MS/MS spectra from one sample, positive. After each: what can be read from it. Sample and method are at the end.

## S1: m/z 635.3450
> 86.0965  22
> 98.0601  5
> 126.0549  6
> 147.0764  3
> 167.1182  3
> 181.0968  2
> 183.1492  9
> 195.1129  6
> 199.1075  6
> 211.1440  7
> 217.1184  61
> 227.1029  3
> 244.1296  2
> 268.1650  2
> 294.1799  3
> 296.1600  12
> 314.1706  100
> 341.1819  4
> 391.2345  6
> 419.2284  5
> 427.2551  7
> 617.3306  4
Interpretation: Fragments with one fitting formula: 126.0549 C6H8NO2+, 98.0601 C5H8NO+, 86.0965 C5H12N+. Often a marker: 86.0965 (leucine or isoleucine immonium); isomers are possible. Formula: undetermined. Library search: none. Elutes at 2.2 min.

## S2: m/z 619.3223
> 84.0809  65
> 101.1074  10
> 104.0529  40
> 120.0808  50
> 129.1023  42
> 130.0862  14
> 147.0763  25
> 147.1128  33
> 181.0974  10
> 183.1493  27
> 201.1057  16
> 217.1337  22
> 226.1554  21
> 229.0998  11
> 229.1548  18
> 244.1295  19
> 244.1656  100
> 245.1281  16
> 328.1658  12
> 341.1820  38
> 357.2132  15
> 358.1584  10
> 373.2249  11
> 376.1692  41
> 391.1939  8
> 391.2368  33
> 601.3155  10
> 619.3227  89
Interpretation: Fragments with one fitting formula: 147.1128 C6H15N2O2+, 147.0763 C5H11N2O3+, 130.0862 C6H12NO2+, 129.1023 C6H13N2O+, 120.0808 C8H10N+, 101.1074 C5H13N2+, 84.0809 C5H10N+. Often a marker: 120.0808 (phenylalanine immonium), 84.0809 (lysine or pipecolate immonium); isomers are possible. Formula: undetermined. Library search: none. Elutes at 2.1 min.

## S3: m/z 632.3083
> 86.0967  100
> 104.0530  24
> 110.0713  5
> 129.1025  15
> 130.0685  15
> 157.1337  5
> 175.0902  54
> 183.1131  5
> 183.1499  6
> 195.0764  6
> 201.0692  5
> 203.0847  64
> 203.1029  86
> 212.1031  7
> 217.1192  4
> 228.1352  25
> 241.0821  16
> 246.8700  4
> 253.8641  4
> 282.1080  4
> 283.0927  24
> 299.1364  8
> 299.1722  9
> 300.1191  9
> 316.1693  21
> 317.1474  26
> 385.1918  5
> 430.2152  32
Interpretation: C26H46N7O9S+; most likely C26H45N7O9S as [M+H]+. No structure assigned. This scan alone may not settle the call. Estimated probability 0.83. Elutes at 1.9 min.
Peak formulas, by exact mass: 86.0967 C5H12N+; 104.0530 C4H10NS+; 110.0713 C5H8N3+; 129.1025 C6H13N2O+; 130.0685 C6H12NS+; 157.1337 C8H17N2O+; 175.0902 C7H15N2OS+; 183.1131 C9H15N2O2+; 183.1499 C10H19N2O+; 195.0764 C9H11N2O3+; 203.1029 C8H15N2O4+; 212.1031 C9H14N3O3+; 228.1352 C10H18N3O3+; 241.0821 C10H13N2O5+; 282.1080 C12H16N3O5+; 299.1722 C13H23N4O4+; 430.2152 C23H32N3O3S+

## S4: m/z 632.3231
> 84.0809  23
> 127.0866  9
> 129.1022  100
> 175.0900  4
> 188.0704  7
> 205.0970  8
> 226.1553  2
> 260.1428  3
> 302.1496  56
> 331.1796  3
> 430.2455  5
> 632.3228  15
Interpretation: [M+H]+ of C30H45N7O6S; probably CSCCC(NC(=O)C(C)N)C(=O)NC(CCCCN)C(=O)N1CCCC1C(=O)NC(Cc1c[nH]c2ccccc12)C(=O)O or a near isomer. Class: Polypeptides. Estimated probability 0.71. Elutes at 2.2 min.
Peak formulas, by exact mass: 84.0809 C5H10N+; 127.0866 C6H11N2O+; 129.1022 C6H13N2O+; 205.0970 C11H13N2O2+; 632.3228 precursor
Candidates for C30H45N7O6S [M+H]+, with the chance of each: CSCCC(NC(=O)C(C)N)C(=O)NC(CCCCN)C(=O)N1CCCC1C(=O)NC(Cc1c[nH]c2ccccc12)C(=O)O 71%; something else 29%

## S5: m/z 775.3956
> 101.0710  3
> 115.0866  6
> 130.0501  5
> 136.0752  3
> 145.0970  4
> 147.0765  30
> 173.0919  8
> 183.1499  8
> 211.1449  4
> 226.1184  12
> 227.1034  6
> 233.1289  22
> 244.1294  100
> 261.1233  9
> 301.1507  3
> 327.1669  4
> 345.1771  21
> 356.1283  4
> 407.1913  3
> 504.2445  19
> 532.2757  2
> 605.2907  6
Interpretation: Ion formula probably C36H55N8O11+. Estimated probability 0.67. Elutes at 2.0 min.
Peak formulas, by exact mass: 115.0866 C5H11N2O+; 130.0501 C5H8NO3+; 147.0765 C5H11N2O3+; 173.0919 C7H13N2O3+; 183.1499 C10H19N2O+; 226.1184 C10H16N3O3+; 233.1289 C13H17N2O2+; 244.1294 C10H18N3O4+; 261.1233 C14H17N2O3+; 356.1283 C23H18NO3+

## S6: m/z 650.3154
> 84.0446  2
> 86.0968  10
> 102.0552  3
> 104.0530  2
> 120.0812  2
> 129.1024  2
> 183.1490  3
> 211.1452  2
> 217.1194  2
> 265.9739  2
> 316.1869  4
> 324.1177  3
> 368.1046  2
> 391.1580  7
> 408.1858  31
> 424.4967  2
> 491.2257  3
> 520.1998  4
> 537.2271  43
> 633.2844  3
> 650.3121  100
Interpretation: Ion formula probably C27H45N7NaO10+. This ion alone may not settle the call. Estimated probability 0.71. Elutes at 2.1 min.
Peak formulas, by exact mass: 86.0968 C5H12N+; 102.0552 C4H8NO2+; 120.0812 C8H10N+; 183.1490 C10H19N2O+; 368.1046 C10H18N5O10+; 520.1998 C21H31N5NaO9+; 537.2271 C21H34N6NaO9+; 633.2844 C27H42N6NaO10+ loss of NH3; 650.3121 precursor

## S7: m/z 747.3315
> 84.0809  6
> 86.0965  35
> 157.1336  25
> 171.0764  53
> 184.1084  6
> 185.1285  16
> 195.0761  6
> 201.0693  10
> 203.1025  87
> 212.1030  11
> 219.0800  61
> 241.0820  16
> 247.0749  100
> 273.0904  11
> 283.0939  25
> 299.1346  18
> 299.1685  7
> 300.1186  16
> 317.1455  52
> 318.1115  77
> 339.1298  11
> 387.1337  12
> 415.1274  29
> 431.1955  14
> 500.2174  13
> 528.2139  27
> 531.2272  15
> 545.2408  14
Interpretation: Ion formula probably C30H51N8O12S+. This scan alone may not settle the call. Estimated probability 0.74. Elutes at 2.0 min.
Peak formulas, by exact mass: 84.0809 C5H10N+; 86.0965 C5H12N+; 157.1336 C8H17N2O+; 171.0764 C7H11N2O3+; 184.1084 C8H14N3O2+; 185.1285 C9H17N2O2+; 195.0761 C9H11N2O3+; 203.1025 C8H15N2O4+; 212.1030 C9H14N3O3+; 300.1186 C12H18N3O6+

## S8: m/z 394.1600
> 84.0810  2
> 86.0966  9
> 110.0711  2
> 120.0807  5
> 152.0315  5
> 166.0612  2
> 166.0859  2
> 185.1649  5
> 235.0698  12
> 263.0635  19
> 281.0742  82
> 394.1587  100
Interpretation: C16H25N3NaO7+; most likely C16H25N3O7 as [M+Na]+. No structure assigned. Estimated probability 0.83. Elutes at 2.0 min.
Peak formulas, by exact mass: 86.0966 C5H12N+; 120.0807 C8H10N+; 152.0315 C5H7NNaO3+; 185.1649 C10H21N2O+; 235.0698 C9H12N2NaO4+; 263.0635 C10H12N2NaO5+; 281.0742 C10H14N2NaO6+; 394.1587 precursor

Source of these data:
Acquired on: Q Exactive
Sample: run type: medium control; medium: LB
Dataset: Pseud Bac timecourse
